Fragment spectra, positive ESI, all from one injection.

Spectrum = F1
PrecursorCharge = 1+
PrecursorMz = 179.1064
mass:57.0342; h:68; label:C3H5O+
mass:81.0704; h:11; label:C6H9+ loss of C5H6O2
mass:95.0858; h:10; label:C7H11+ loss of C4H4O2
mass:96.0447; h:14
mass:109.1013; h:11; label:C8H13+ loss of C3H2O2
mass:111.9685; h:28
mass:116.9719; h:9
mass:129.9789; h:8
mass:151.0753; h:25; label:C9H11O2+ loss of C2H4
mass:179.1064; h:100; label:C11H15O2+ precursor
Result: Ion C11H15O2+, likely [M+H]+ of C11H14O2; structure open. It comes off at 4.4 min.

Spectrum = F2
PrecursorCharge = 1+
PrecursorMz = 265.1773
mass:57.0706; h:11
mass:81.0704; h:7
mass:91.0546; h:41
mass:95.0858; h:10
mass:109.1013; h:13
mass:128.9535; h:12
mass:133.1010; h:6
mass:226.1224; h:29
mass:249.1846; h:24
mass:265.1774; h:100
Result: Low-mass fragments fit 109.1013 C8H13+, 95.0858 C7H11+, 81.0704 C6H9+. Formula: undetermined. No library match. It comes off at 4.4 min.

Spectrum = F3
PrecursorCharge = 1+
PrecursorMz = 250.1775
mass:80.9483; h:11
mass:81.0704; h:14; label:C6H9+
mass:93.0703; h:9; label:C7H9+
mass:95.0858; h:9; label:C7H11+
mass:109.1014; h:9; label:C8H13+
mass:121.1012; h:9; label:C9H13+
mass:196.0603; h:35
mass:209.1535; h:12; label:C13H21O2+ loss of H4NNa
mass:224.0915; h:44
mass:250.1774; h:100; label:C13H25NNaO2+ precursor
Result: Ion formula C13H25NNaO2+; adduct and structure open. Another ion of the same compound would help confirm this. It comes off at 4.3 min.

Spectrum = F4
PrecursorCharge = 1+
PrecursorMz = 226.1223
mass:57.0706; h:3
mass:90.9771; h:29
mass:91.0546; h:100; label:C7H7+
mass:92.0580; h:8
mass:95.0859; h:4; label:C7H11+
mass:109.1014; h:3
mass:148.0755; h:8; label:C9H10NO+ loss of C6H6
mass:158.9639; h:3
mass:181.1010; h:8; label:C14H13+ loss of CH3NO
mass:226.1223; h:14; label:C15H16NO+ precursor
Result: Tentative composition C15H16NO+. It comes off at 4.4 min.

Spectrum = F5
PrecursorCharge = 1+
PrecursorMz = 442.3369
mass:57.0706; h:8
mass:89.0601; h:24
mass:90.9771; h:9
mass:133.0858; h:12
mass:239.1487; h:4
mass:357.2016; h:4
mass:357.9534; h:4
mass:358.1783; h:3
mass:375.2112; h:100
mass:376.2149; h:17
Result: Low-mass fragments fit 133.0858 C6H13O3+, 89.0601 C4H9O2+. Possible markers: 89.0601 (polyethylene glycol unit). Formula: undetermined. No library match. It comes off at 4.4 min.

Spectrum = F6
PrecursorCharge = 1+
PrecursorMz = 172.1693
mass:57.0706; h:6; label:C4H9+ (*CCCC)
mass:60.0451; h:3; label:C2H6NO+
mass:71.0862; h:3; label:C5H11+ (*CCCCC)
mass:74.0606; h:5; label:C3H8NO+ loss of C7H14
mass:88.0761; h:25; label:C4H10NO+ (*CCCC(N)=O)
mass:102.0916; h:12; label:C5H12NO+ (*CCCCC(N)=O)
mass:116.1072; h:3; label:C6H14NO+ (*CCCCCC(N)=O)
mass:130.9663; h:3
mass:148.9769; h:5
mass:172.1693; h:100; label:C10H22NO+ precursor
Result: Likely Decanamide, CCCCCCCCCC(N)=O (C10H21NO, [M+H]+). Class: Fatty Acyls. It comes off at 4.4 min.
Ranked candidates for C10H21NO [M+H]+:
- 72% Decanamide, CCCCCCCCCC(N)=O
- 28% something else

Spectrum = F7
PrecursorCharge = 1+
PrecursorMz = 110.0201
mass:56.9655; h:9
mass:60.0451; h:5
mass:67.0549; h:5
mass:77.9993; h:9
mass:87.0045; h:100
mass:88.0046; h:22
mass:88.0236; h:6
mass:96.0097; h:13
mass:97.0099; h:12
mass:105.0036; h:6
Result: Probably not a sample metabolite as such: magnesium adduct ion, MgC2H4N3O+. It comes off at 4.4 min.

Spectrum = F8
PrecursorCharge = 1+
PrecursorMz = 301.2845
mass:57.0706; h:5; label:C4H9+
mass:81.0704; h:6; label:C6H9+
mass:83.0860; h:5; label:C6H11+
mass:90.9771; h:4
mass:95.0858; h:11; label:C7H11+
mass:109.1014; h:7; label:C8H13+
mass:240.2318; h:100; label:C15H30NO+ loss of C2H7NO
mass:241.2353; h:18
mass:267.1954; h:6
mass:301.2835; h:8; label:C17H37N2O2+ precursor
Result: Tentatively lauramidopropyl dimethylamine oxide, CCCCCCCCCCCC(=O)NCCC[N+](C)(C)[O-] or a related isomer (C17H36N2O2, [M+H]+). It comes off at 4.3 min.
Ranked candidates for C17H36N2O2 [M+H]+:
- 69% lauramidopropyl dimethylamine oxide, CCCCCCCCCCCC(=O)NCCC[N+](C)(C)[O-]
- 31% something else

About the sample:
Instrument: Q Exactive
Run details: run type: blank
Study: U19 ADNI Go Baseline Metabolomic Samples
